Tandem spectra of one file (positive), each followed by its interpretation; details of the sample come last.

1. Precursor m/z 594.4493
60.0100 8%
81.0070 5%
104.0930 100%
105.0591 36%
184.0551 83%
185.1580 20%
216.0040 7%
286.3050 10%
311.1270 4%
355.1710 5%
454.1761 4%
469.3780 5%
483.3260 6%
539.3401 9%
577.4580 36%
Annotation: Ion formula C31H65NO7P+; adduct and structure open. A better scan would help confirm this. Much of the strong signal is not assigned to this ion. Eluted at 21.1 min.

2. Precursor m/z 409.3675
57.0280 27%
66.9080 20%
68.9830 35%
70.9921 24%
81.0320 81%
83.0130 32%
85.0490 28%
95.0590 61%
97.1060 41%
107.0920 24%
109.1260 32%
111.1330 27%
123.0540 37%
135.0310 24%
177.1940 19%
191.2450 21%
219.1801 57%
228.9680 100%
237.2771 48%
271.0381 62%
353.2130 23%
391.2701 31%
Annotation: No confident match or formula. Eluted at 21.1 min.

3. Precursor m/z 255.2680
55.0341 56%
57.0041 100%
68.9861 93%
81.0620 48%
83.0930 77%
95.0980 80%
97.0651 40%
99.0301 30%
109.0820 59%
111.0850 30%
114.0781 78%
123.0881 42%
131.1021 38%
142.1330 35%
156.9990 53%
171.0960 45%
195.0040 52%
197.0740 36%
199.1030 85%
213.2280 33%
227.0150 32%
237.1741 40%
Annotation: Not annotated. Eluted at 21.1 min.

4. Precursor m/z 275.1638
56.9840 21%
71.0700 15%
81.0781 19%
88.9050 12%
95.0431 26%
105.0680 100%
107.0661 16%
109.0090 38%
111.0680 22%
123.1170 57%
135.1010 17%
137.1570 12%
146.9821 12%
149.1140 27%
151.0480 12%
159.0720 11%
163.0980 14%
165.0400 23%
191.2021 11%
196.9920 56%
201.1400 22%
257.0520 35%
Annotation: Unknown. Eluted at 21.1 min.

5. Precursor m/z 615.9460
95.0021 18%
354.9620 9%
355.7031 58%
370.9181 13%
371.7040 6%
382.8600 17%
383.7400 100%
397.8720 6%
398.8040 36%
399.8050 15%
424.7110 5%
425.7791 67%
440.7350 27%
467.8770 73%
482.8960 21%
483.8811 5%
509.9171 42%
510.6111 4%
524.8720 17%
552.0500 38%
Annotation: Likely inorganic or metal-containing ion. Eluted at 21.1 min.

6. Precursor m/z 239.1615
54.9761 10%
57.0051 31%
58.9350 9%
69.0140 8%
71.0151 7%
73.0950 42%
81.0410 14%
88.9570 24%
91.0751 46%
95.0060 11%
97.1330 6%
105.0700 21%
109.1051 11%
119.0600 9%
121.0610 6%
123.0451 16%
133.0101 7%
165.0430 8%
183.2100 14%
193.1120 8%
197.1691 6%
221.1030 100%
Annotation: No annotation. Eluted at 21.1 min.

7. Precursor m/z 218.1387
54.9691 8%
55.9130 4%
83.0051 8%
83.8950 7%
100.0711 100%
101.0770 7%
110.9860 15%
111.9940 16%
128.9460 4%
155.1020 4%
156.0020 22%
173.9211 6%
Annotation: Best ion formula, uncertain: C10H20NO4+. Much of the strong signal is not assigned to this ion. Eluted at 21.1 min.

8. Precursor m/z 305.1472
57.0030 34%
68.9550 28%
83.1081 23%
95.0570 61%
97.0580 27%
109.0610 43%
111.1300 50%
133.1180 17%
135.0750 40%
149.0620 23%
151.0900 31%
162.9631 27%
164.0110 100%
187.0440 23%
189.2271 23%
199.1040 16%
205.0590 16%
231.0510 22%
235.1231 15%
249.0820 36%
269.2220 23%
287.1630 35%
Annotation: Best ion formula, uncertain: C14H22N2NaO4+. Much of the strong signal is not assigned to this ion. Eluted at 21.1 min.

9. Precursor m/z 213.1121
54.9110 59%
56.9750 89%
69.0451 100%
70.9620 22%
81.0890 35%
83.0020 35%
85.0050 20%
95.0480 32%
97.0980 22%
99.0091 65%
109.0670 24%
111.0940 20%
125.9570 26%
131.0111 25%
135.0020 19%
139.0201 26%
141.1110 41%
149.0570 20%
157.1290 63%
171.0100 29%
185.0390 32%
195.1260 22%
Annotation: No confident match or formula. Eluted at 21.1 min.

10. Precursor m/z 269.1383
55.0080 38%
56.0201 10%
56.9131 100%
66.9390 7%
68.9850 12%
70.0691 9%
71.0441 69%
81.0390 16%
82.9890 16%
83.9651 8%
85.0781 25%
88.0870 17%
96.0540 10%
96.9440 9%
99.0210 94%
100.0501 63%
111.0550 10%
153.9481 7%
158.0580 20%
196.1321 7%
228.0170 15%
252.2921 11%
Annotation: Unknown. Eluted at 21.1 min.

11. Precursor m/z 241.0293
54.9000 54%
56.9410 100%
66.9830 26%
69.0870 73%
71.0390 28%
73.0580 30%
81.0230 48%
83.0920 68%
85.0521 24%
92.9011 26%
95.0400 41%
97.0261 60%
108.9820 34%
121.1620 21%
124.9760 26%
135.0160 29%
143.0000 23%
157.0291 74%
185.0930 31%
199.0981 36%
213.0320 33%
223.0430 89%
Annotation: Unassigned. Eluted at 21.1 min.

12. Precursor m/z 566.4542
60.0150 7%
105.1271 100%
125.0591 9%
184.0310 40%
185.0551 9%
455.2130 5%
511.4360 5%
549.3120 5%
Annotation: Ion formula C30H65NO6P+; adduct and structure open. A better scan would help confirm this. Much of the strong signal is not assigned to this ion. Eluted at 21.1 min.

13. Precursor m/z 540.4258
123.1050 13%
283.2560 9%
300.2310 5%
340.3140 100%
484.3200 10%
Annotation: Best ion formula, uncertain: C31H58NO6+. Much of the strong signal is not assigned to this ion. Eluted at 21.1 min.

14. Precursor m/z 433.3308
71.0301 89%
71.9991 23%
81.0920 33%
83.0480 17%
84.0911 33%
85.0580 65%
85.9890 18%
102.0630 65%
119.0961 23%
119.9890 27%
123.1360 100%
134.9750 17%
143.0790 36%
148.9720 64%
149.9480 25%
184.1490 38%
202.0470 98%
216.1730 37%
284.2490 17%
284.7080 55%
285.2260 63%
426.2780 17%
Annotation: Best ion formula, uncertain: C27H45O4+. Much of the strong signal is not assigned to this ion. Eluted at 21.1 min.

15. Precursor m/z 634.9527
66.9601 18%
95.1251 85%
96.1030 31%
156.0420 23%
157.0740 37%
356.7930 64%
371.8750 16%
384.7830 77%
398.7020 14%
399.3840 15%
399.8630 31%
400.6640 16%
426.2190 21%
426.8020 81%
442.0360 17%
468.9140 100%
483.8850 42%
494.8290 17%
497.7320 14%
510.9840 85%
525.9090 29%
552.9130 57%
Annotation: Likely inorganic or metal-containing ion. Eluted at 21.1 min.

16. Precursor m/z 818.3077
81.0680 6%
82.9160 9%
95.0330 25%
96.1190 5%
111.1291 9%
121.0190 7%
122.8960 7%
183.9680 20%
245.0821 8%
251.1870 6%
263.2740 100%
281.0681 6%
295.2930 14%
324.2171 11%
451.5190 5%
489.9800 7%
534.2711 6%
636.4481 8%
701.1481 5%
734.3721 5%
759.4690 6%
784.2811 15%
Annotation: Best ion formula, uncertain: C36H52NO20+. Eluted at 21.1 min.

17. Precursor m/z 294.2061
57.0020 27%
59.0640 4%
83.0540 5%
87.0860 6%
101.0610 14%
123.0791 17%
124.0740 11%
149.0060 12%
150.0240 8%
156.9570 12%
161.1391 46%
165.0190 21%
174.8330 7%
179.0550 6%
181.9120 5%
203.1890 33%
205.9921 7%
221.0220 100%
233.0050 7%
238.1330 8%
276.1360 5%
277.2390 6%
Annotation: Best ion formula, uncertain: C17H28NO3+. Much of the strong signal is not assigned to this ion. Eluted at 21.1 min.

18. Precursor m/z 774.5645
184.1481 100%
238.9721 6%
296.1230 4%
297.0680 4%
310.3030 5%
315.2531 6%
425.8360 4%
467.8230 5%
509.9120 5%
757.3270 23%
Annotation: Best ion formula, uncertain: C42H81NO9P+. Much of the strong signal is not assigned to this ion. Eluted at 21.1 min.

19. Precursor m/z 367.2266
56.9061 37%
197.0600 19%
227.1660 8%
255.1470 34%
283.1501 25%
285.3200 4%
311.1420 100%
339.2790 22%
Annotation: Ion formula C24H31O3+; adduct and structure open. A better scan would help confirm this. Much of the strong signal is not assigned to this ion. Eluted at 21.1 min.

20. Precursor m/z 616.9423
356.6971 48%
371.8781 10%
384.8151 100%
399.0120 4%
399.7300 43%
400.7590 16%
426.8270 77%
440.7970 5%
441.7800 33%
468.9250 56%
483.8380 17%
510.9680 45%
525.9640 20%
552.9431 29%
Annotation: Likely inorganic or metal-containing ion. Eluted at 21.1 min.

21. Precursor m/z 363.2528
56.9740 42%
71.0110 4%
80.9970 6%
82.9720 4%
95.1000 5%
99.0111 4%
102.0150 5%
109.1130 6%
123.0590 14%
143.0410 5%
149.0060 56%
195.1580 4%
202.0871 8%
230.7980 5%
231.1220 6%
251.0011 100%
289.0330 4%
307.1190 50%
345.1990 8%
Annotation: Best ion formula, uncertain: C22H35O4+. Much of the strong signal is not assigned to this ion. Eluted at 21.1 min.

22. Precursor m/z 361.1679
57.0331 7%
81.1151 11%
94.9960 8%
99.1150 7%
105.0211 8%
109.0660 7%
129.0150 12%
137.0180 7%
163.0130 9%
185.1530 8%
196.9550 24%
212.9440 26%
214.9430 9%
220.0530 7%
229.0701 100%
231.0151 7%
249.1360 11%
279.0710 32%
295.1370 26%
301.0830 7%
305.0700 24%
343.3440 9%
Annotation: Unassigned. Eluted at 21.1 min.

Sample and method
Sample origin: Homo sapiens
Instrument: Orbitrap Eclipse
Preparation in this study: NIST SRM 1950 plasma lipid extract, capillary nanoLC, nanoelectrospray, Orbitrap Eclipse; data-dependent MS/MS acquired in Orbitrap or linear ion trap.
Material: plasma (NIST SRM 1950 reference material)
Method: MS/MS in quadrupole linear ion trap
Study: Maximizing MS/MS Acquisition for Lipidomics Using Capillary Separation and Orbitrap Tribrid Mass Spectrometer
